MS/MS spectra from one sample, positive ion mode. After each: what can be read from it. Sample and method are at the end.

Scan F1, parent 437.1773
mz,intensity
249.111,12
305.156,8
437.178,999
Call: Tentative composition C17H34KO10+. Another ion of the same compound would help confirm this. Retention time: 182 s.

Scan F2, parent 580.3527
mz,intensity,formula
59.049,34,
69.034,25,
73.028,47,C3H5O2+
73.065,42,C4H9O+
87.044,999,C4H7O2+
89.060,411,C4H9O2+
95.049,44,C6H7O+
113.060,213,C6H9O2+
117.091,32,
131.070,132,C6H11O3+
133.086,249,
139.075,25,
157.086,41,C8H13O3+
167.070,43,C9H11O3+
175.096,48,C8H15O4+
177.112,80,
201.111,38,
219.122,29,
527.307,37,
Call: Tentative composition C24H54NO14+. Confidence 0.66. Retention time: 187 s.
Possible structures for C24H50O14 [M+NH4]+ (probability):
- OCCOCCOCCOCCOCCOCCOCCOCCOCCOCCOCCOCCOO 0.20
- OCCOCCOCCOCCOCCOCCOOCCOCCOCCOCCOCCOCCO 0.04
- something else 0.76

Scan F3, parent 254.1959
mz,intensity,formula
69.070,84,C5H9+
73.065,32,
87.080,231,C5H11O+
89.060,999,C4H9O2+
95.049,21,
95.085,21,
99.044,24,
107.070,48,C4H11O3+
107.085,21,
109.065,24,
131.107,311,C7H15O2+
133.086,335,
151.096,23,
175.133,35,
177.112,77,
181.050,30,
193.144,21,
195.123,130,C8H19O5+ loss of C3H9N
209.117,24,
237.169,760,C11H25O5+ loss of NH3
238.173,46,
Call: Likely 2-[2-[2-(2-propoxyethoxy)ethoxy]ethoxy]ethanol, CCCOCCOCCOCCOCCO (C11H24O5, [M+NH4]+). Confidence 0.73. Retention time: 189 s.
Possible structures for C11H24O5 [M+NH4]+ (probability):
- 2-[2-[2-(2-propoxyethoxy)ethoxy]ethoxy]ethanol, CCCOCCOCCOCCOCCO 0.73
- something else 0.27

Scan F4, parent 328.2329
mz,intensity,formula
73.065,346,C4H9O+
85.028,32,
87.044,28,
89.060,999,C4H9O2+
90.063,42,
99.044,29,
107.070,33,
117.091,470,C6H13O2+
133.086,556,
134.089,44,
161.117,115,C8H17O3+
167.034,22,
177.112,138,
226.180,34,
266.081,51,
283.175,47,C12H27O7+ loss of C2H7N
311.091,27,
311.206,314,C14H31O7+ loss of NH3
312.210,25,
Call: Likely CCOCCOCCOCCOCCOCCOCCO (C14H30O7, [M+NH4]+). Class: Organooxygen compounds. Confidence 0.70. Retention time: 184 s.
Possible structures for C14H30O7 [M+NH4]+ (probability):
- CCOCCOCCOCCOCCOCCOCCO 0.70
- something else 0.30

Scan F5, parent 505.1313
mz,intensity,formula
73.028,140,C3H5O2+
74.032,6,
87.044,19,C4H7O2+
89.060,237,C4H9O2+
90.063,30,
107.070,6,
117.055,15,C5H9O3+
130.086,5,
131.070,6,
133.086,154,
134.089,27,
162.028,43,C7H7NaO3+•
177.112,43,
178.115,9,
181.049,15,C9H9O4+
205.107,14,C9H17O5+
220.034,14,
221.138,6,
365.083,25,C15H18NaO9+
415.253,23,
416.254,7,
443.248,16,
505.131,999,precursor
Call: Tentatively 4-Hydroxy-2-methoxyphenol 1-O-(6-O-syringoyl)glucoside, COc1cc(O)ccc1OC1OC(COC(=O)c2cc(OC)c(O)c(OC)c2)C(O)C(O)C1O or a related isomer (C22H26O12, [M+Na]+). Class: Tannins. Confidence 0.52. Retention time: 191 s.
Possible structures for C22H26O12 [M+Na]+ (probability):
- 4-Hydroxy-2-methoxyphenol 1-O-(6-O-syringoyl)glucoside, COc1cc(O)ccc1OC1OC(COC(=O)c2cc(OC)c(O)c(OC)c2)C(O)C(O)C1O 0.18
- COc1cc(OC2OC(COC(=O)c3cc(OC)c(O)c(OC)c3)C(O)C(O)C2O)ccc1O 0.12
- something else 0.70

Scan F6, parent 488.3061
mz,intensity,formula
73.028,953,C3H5O2+
87.044,62,C4H7O2+
89.060,999,C4H9O2+
90.063,22,
101.060,77,C5H9O2+
117.055,42,C5H9O3+
117.091,21,
131.070,39,
133.086,925,
134.089,36,
161.080,49,C7H13O4+
175.096,25,
177.112,389,
205.107,206,C9H17O5+
221.138,73,C10H21O5+
239.148,23,
249.133,48,C11H21O6+
265.164,22,
283.174,41,C12H27O7+
327.201,46,C14H31O8+
371.227,44,C16H35O9+
415.253,413,C18H39O10+ loss of C3H7NO
416.255,46,
443.248,282,C19H39O11+ loss of C2H7N
444.252,37,
488.306,714,precursor
Call: Ion C21H46NO11+, likely [M+NH4]+ of C21H42O11; structure open. Confidence 0.71. Retention time: 191 s.
Possible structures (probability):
- CCOC(=O)CCOCCOCCOCCOCCOCCOCCOCCOCCO as [M+NH4]+ 0.27
- OCCOCCOCCOCCOCCOCCOCCOCCOCCOCC1CO1 as [M+NH4]+ 0.07
- NCOCCOCCOCCOCCOCCOCCOCCOCCOCCOCCO as [M+H]+ 0.03
- O=CCCOCCOCCOCCOCCOCCOCCOCCOCCOCCO as [M+NH4]+ (in silico) 0.03
- something else 0.60

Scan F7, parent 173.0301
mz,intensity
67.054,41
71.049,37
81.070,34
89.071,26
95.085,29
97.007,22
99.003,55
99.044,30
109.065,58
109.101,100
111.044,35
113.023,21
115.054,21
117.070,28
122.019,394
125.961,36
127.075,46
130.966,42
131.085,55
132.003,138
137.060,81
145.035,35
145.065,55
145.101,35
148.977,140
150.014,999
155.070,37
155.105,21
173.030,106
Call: Unassigned. Retention time: 183 s.

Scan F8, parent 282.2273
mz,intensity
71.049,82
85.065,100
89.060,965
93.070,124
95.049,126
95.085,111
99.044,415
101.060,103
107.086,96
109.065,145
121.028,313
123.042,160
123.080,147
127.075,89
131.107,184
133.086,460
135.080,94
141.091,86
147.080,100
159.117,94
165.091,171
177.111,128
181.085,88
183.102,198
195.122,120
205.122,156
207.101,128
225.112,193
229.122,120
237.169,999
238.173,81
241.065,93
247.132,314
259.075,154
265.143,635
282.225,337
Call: Mass differences fit C2H7N to 237.169. Small ions: 71.049 C4H7O+. Retention time: 187 s.

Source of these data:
Source given for the study: built environment
Instrument: Q Exactive
Study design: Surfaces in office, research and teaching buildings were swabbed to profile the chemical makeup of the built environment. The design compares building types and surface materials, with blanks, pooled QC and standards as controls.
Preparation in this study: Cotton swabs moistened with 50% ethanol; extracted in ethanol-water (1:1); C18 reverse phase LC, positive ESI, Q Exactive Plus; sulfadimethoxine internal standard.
Sample metadata: extract: 50% ethanol; surface location: building_door_handle; setting: research building; material: metal surface swab; method: C18 positive ESI Q Exactive Plus
Study: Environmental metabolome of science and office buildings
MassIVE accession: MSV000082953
